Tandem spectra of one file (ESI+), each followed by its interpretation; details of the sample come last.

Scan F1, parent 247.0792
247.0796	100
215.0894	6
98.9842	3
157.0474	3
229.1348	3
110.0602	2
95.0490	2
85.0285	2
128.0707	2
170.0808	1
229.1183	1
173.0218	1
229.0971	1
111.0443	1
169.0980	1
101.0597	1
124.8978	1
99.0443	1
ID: Best ion formula, uncertain: C8H16NaO7+. This scan alone may not settle the call. Elutes at 46 s.

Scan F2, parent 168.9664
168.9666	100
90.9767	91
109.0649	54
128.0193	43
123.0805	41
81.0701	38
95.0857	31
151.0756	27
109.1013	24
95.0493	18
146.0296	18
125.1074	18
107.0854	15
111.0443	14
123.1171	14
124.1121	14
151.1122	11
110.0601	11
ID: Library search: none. No formula scored well. Elutes at 38 s.

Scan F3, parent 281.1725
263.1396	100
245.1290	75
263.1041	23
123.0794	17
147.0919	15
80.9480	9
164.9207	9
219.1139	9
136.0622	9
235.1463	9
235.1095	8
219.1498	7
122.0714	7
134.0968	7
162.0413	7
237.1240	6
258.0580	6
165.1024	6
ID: Best ion formula, uncertain: C14H26NaO4+. This spectrum alone may not be enough to confirm it. Elutes at 38 s.

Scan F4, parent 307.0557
221.0189	100	C5H11NaO6P+ loss of C4H6O2
134.9819	73	CH5NaO4P+
307.0555	49	C9H17NaO8P+ (precursor)
289.1190	22
191.0083	16	C4H9NaO5P+
109.0261	15	C4H6NaO2+
289.1555	9
245.1292	6
261.1233	6
275.1400	5
271.1078	5
277.0451	5	C8H15NaO7P+ loss of CH2O
263.1752	5
127.0369	4	C4H8NaO3+
289.0816	4
104.9714	4
263.1409	4
84.0808	4
ID: Likely formula C9H17O8P ([M+Na]+, ion C9H17NaO8P+). Confidence 0.82. Elutes at 43 s.

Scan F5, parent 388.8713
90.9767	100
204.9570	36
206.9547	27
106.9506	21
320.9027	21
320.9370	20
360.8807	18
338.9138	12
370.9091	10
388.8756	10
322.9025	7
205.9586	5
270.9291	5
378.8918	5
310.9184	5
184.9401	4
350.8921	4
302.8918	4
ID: Reads as inorganic or metal-containing ion. Confidence 0.65. Elutes at 35 s.

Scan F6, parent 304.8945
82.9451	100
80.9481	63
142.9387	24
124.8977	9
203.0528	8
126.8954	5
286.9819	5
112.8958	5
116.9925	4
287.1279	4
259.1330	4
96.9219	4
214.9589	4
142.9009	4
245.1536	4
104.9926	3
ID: Reads as inorganic or metal-containing ion. This scan alone may not settle the call. Confidence 0.74. Elutes at 37 s.

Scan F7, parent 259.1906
129.0548	100	C6H9O3+
101.0599	87	C5H9O2+
111.0442	83	C6H7O2+
147.0654	81	C6H11O4+
83.0494	16	C5H7O+
200.1156	8
241.1189	5
244.1057	4
199.1093	4
213.1266	4
84.0446	4
156.0668	3
84.0811	3
217.0833	3
ID: Likely Mono(2-ethylhexyl) adipate, CCCCC(CC)COC(=O)CCCCC(=O)O or a close isomer (C14H26O4, [M+H]+). Likely class: Fatty Acyls. Confidence 0.79. Elutes at 53 s.
Candidates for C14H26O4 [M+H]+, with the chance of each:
  19% Mono(2-ethylhexyl) adipate, CCCCC(CC)COC(=O)CCCCC(=O)O
  4% Diisobutyl adipate, CC(C)COC(=O)CCCCC(=O)OCC(C)C
  77% something else

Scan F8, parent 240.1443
127.0391	100	C6H7O3+
187.0602	37
195.1244	34
97.0286	30	C5H5O2+
89.0598	30	C4H9O2+
99.0442	27	C5H7O2+
222.1106	27
222.0752	26
103.0391	25	C4H7O3+
109.0287	24	C6H5O2+
85.0285	21	C4H5O2+
169.0500	19
205.0701	19
222.1462	16
155.0338	16
111.0443	15	C6H7O2+
84.0810	15
133.0858	14	C6H13O3+
ID: Best ion formula, uncertain: C9H22NO6+. This spectrum alone may not be enough to confirm it. Confidence 0.80. Elutes at 54 s.

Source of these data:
Source given for the study: environmental samples
Mass spectrometer: Q Exactive
Study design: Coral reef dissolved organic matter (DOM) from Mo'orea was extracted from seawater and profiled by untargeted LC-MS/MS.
Setting: coral reef, Mo'orea
Method: Q Exactive LC-MS/MS, PPL extract
Material: seawater DOM (PPL extract)
Dataset: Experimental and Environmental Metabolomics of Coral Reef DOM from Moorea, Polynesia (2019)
